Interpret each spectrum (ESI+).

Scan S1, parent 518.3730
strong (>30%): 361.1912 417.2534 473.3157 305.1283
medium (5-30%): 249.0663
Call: Formula candidates: C31H53NO3P+ (score 0.27, explains 100%). Mass differences fit C2H7N to 473.3157. RT = 11.9 min

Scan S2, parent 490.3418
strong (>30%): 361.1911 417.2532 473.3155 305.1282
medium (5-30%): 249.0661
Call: Tentative composition C29H49NO3P+. Likely class: Benzene and substituted derivatives. RT = 11.9 min.
Possible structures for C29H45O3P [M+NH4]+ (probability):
- bis(2,4-ditert-butylphenyl) methyl phosphite, COP(Oc1ccc(C(C)(C)C)cc1C(C)(C)C)Oc1ccc(C(C)(C)C)cc1C(C)(C)C (0.30)
- CC(C)(C)c1ccc(OP(C)(=O)Oc2ccc(C(C)(C)C)cc2C(C)(C)C)c(C(C)(C)C)c1 (0.11)
- not listed (0.59)
Peak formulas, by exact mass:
- m/z 249.0661 C13H14O3P+
- m/z 305.1282 C17H22O3P+
- m/z 361.1911 C21H30O3P+
- m/z 417.2532 C25H38O3P+ (loss of C4H11N)
- m/z 473.3155 C29H46O3P+ (loss of NH3)

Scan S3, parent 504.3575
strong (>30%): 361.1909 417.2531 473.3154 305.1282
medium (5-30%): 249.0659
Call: Formula candidates: C30H51NO3P+ (score 0.20, explains 88%). Mass differences fit CH5N to 473.3154. RT = 11.9 min

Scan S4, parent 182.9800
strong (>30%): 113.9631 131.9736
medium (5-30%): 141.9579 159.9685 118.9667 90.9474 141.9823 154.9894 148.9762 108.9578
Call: Likely inorganic or metal-containing ion. RT = 11.9 min

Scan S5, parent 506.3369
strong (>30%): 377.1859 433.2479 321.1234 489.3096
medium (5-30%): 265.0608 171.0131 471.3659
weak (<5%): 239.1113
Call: [M+NH4]+ of C29H45O4P; best candidate, uncertain: bis(2,4-ditert-butylphenyl) methyl phosphate, COP(=O)(Oc1ccc(C(C)(C)C)cc1C(C)(C)C)Oc1ccc(C(C)(C)C)cc1C(C)(C)C. RT = 11.9 min.
Possible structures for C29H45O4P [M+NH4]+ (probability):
- bis(2,4-ditert-butylphenyl) methyl phosphate, COP(=O)(Oc1ccc(C(C)(C)C)cc1C(C)(C)C)Oc1ccc(C(C)(C)C)cc1C(C)(C)C (0.64)
- not listed (0.36)
Peak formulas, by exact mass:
- m/z 265.0608 C13H14O4P+
- m/z 321.1234 C17H22O4P+
- m/z 377.1859 C21H30O4P+
- m/z 433.2479 C25H38O4P+ (loss of C4H11N)
- m/z 489.3096 C29H46O4P+ (loss of NH3)

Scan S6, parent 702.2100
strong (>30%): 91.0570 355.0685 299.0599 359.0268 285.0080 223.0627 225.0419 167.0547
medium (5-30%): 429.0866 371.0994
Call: Likely siloxane background ion. RT = 11.9 min

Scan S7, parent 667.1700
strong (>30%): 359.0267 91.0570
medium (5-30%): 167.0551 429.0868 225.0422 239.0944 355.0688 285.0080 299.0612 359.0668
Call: Likely siloxane background ion. RT = 12.0 min

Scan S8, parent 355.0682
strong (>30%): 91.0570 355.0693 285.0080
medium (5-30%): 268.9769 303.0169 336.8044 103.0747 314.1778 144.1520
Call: Likely siloxane background ion. RT = 12.0 min

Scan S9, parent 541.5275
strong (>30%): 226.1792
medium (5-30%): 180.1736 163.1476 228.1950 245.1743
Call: Formula candidates: C33H69N2O3+ (score 0.89, explains 77%). Top candidate: [M+H]+ of C33H68N2O3. Under C33H69N2O3+: peaks explained: 228.1950 C13H26NO2+, 226.1792 C13H24NO2+, 180.1736 C12H22N+, 163.1476 C12H19+. RT = 12.0 min

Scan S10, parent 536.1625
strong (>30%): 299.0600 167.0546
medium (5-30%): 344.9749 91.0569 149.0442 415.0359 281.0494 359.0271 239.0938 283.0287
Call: Likely siloxane background ion. RT = 12.0 min

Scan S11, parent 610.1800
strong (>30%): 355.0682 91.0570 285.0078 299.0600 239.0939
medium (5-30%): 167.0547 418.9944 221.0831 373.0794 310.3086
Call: Likely siloxane background ion. RT = 12.0 min

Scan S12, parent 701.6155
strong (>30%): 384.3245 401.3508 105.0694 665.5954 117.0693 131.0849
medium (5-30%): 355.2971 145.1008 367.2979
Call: Tentatively CCCCCCC(O)CCCCCCCCCCC(=O)NCc1cccc(CNC(=O)CCCCCCCCCCC(O)CCCCCC)c1 or a related isomer (C44H80N2O4, [M+H]+). Likely class: Fatty Acyls. RT = 12.1 min.
Possible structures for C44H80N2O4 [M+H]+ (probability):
- CCCCCCC(O)CCCCCCCCCCC(=O)NCc1cccc(CNC(=O)CCCCCCCCCCC(O)CCCCCC)c1 (0.54)
- not listed (0.46)
Peak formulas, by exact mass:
- m/z 105.0694 C8H9+
- m/z 117.0693 C9H9+
- m/z 131.0849 C10H11+
- m/z 145.1008 C11H13+
- m/z 355.2971 C25H39O+
- m/z 367.2979 C26H39O+
- m/z 384.3245 C26H42NO+
- m/z 401.3508 C26H45N2O+
- m/z 665.5954 C44H77N2O2+ (loss of 2 H2O)

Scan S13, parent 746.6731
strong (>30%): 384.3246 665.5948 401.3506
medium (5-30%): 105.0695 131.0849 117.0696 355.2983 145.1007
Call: Formula candidates: C46H88N3O4+ (score 0.30, explains 82%). By mass alone: 145.1007 C11H13+, 131.0849 C10H11+, 117.0696 C9H9+, 105.0695 C8H9+. RT = 12.1 min

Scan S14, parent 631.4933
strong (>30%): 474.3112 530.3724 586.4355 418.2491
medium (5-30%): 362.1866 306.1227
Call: Formula candidates: C38H68N2O3P+ (score 0.09, explains 89%). Mass differences fit C2H7N to 586.4355. RT = 12.8 min

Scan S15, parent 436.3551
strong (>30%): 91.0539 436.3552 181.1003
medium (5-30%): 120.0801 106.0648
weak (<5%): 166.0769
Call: Tentatively N,N-dibenzylhexadecanamide, CCCCCCCCCCCCCCCC(=O)N(Cc1ccccc1)Cc1ccccc1 or a related isomer (C30H45NO, [M+H]+). RT = 12.9 min.
Possible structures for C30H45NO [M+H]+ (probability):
- N,N-dibenzylhexadecanamide, CCCCCCCCCCCCCCCC(=O)N(Cc1ccccc1)Cc1ccccc1 (0.68)
- not listed (0.32)
Peak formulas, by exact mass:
- m/z 91.0539 C7H7+
- m/z 106.0648 C7H8N+
- m/z 120.0801 C8H10N+
- m/z 181.1003 C14H13+
- m/z 436.3552 C30H46NO+ precursor

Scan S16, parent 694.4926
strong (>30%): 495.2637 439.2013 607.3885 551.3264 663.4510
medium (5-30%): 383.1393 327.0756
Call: Formula candidates: C43H69NO4P+ (score 0.21, explains 91%). Mass differences fit CH5N to 663.4510. RT = 13.0 min

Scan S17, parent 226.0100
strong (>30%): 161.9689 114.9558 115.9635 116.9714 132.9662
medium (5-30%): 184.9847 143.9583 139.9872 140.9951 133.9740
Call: Likely inorganic or metal-containing ion. RT = 13.1 min

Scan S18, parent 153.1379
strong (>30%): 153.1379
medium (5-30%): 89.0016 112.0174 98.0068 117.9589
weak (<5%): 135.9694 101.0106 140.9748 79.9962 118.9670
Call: Tentative composition C9H17N2+. Another ion of the same compound would help confirm this. RT = 13.1 min

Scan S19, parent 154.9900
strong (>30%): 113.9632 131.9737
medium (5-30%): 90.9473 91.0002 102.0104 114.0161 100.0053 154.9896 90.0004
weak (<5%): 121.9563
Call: Likely inorganic or metal-containing ion. RT = 13.1 min

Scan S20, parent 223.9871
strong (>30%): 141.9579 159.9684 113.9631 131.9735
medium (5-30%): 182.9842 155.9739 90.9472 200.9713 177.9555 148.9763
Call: Likely inorganic or metal-containing ion. RT = 13.1 min

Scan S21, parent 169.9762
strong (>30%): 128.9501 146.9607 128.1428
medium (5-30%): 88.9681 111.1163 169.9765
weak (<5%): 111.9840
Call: Likely inorganic or metal-containing ion. RT = 13.1 min

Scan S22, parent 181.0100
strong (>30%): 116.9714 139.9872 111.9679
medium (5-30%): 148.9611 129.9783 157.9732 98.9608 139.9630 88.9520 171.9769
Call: Likely inorganic or metal-containing ion. RT = 13.1 min

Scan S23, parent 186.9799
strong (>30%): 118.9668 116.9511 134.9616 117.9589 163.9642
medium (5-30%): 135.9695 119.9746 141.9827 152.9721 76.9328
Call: Likely inorganic or metal-containing ion. RT = 13.1 min

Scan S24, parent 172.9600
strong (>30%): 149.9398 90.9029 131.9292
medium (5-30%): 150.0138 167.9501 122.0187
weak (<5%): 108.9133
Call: Likely inorganic or metal-containing ion. RT = 13.1 min

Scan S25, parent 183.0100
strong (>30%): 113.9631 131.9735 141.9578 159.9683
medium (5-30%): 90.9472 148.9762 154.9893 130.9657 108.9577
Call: Likely inorganic or metal-containing ion. RT = 13.1 min

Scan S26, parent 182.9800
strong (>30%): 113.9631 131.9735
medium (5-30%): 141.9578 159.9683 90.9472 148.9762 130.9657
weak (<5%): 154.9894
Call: Likely inorganic or metal-containing ion. RT = 13.1 min

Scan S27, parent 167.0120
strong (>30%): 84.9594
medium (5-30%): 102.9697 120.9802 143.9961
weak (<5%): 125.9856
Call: Likely inorganic or metal-containing ion. RT = 13.1 min

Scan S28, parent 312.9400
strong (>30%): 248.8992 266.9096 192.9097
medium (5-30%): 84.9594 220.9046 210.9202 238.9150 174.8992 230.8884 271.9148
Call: Likely inorganic or metal-containing ion. RT = 13.1 min

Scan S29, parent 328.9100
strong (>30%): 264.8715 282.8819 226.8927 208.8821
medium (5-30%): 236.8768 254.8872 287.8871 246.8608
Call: Likely inorganic or metal-containing ion. RT = 13.1 min

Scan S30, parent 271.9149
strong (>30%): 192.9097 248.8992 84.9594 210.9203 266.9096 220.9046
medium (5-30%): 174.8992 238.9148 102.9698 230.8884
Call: Likely inorganic or metal-containing ion. RT = 13.1 min

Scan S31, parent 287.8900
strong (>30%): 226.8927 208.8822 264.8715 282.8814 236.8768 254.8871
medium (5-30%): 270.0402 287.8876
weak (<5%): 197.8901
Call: Likely inorganic or metal-containing ion. RT = 13.1 min

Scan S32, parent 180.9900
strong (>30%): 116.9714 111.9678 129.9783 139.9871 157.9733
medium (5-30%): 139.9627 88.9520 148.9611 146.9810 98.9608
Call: Likely inorganic or metal-containing ion. RT = 13.2 min

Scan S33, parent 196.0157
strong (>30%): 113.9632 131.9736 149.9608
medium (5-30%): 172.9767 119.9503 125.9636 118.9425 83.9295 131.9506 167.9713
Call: Likely inorganic or metal-containing ion. RT = 13.2 min

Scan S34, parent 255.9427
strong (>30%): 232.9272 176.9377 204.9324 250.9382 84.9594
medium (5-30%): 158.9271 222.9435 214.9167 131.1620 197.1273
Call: Likely inorganic or metal-containing ion. RT = 13.2 min

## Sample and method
Source given for the study: environmental samples
MS platform: Q Exactive
Run details: setting: Amazon rain-forest soil; method: C18 reverse phase, positive mode, Q Exactive; material: soil dissolved organic matter; extract: solid phase extraction (PPL), methanol
Study: Soil DOM
